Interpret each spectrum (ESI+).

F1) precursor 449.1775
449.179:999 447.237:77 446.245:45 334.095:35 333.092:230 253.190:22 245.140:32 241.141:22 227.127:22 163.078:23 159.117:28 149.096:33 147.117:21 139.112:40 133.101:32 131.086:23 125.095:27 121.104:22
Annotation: Ion formula probably C21H30NaO9+. A better scan would help confirm this. Estimated probability 0.80. Elutes at 302 s.
Peak assignments: m/z 121.104 C9H13+; m/z 131.086 C10H11+; m/z 139.112 C9H15O+; m/z 147.117 C11H15+; m/z 163.078 C10H11O2+; m/z 241.141 C11H22NaO4+; m/z 245.140 C12H21O5+; m/z 333.092 C15H18NaO7+; m/z 449.179 C21H30NaO9+ precursor

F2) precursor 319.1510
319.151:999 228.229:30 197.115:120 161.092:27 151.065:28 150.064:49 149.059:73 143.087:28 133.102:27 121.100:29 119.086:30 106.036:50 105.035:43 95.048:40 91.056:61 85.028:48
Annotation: Ion C16H24NaO5+, likely [M+Na]+ of C16H24O5; structure open. A better scan would help confirm this. Estimated probability 0.88. Elutes at 305 s.
Chance of each structure for C16H24O5 [M+Na]+: 2-[2-(2-propoxyethoxy)ethoxy]ethyl benzoate, CCCOCCOCCOCCOC(=O)c1ccccc1 (in silico): 0.11; 2-[2-(2-propan-2-yloxyethoxy)ethoxy]ethyl benzoate, CC(C)OCCOCCOCCOC(=O)c1ccccc1: 0.10; not listed: 0.79
Peak assignments: m/z 91.056 C7H7+; m/z 105.035 C7H5O+; m/z 119.086 C9H11+; m/z 133.102 C10H13+; m/z 143.087 C11H11+; m/z 197.115 C9H18NaO3+; m/z 319.151 C16H24NaO5+ precursor

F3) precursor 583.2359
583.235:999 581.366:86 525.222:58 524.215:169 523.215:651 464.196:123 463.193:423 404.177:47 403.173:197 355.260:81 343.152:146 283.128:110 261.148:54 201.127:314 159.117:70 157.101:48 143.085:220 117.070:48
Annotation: Ion formula probably C26H40NaO13+. Estimated probability 0.58. Elutes at 304 s.
Peak assignments: m/z 159.117 C12H15+; m/z 283.128 C16H20NaO3+; m/z 343.152 C18H24NaO5+; m/z 403.173 C20H28NaO7+; m/z 523.215 C24H36NaO11+ (C2H4O2 lost); m/z 583.235 C26H40NaO13+ precursor

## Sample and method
Organism: Homo sapiens
Instrument: maXis
Preparation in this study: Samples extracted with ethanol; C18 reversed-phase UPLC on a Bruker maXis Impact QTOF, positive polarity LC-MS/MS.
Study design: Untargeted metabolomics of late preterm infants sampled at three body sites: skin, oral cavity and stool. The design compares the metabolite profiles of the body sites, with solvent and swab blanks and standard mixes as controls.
Clinical group: healthy late preterm infant
Method: C18 RP-UPLC maXis Impact positive mode
Material: feces
Keywords: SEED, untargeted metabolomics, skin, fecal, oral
